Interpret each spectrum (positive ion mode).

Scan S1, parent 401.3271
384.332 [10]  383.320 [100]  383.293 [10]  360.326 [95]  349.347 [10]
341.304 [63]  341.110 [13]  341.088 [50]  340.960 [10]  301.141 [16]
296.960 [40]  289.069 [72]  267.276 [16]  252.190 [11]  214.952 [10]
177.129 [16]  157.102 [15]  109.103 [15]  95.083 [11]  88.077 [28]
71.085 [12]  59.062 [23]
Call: Tentative composition C23H45O5+. This scan alone may not settle the call. RT = 4.2 min

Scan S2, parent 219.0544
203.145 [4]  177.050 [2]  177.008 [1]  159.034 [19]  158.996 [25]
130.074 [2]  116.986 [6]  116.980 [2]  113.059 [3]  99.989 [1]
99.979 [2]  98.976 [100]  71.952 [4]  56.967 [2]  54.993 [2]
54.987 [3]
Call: Likely metal adduct ion. (p = 0.60). RT = 4.3 min

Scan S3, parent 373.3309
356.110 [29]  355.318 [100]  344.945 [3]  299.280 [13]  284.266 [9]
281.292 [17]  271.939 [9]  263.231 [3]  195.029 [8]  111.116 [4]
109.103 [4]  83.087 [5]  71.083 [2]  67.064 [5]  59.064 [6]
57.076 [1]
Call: Tentative composition C22H45O4+. This scan alone may not settle the call. RT = 4.3 min

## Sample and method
Organism: Mus musculus
Genotype: wild type
Strain: BL6 (C57BL/6J)
Material: sciatic nerve
Time: 36 weeks of age
Method: QTOF positive mode
Treatment: high-fat diet (54% kcal lard)
Title: Metabolomics Workbench ST000780 - GNPS - High fat diet and sciatic nerves functions
Keywords: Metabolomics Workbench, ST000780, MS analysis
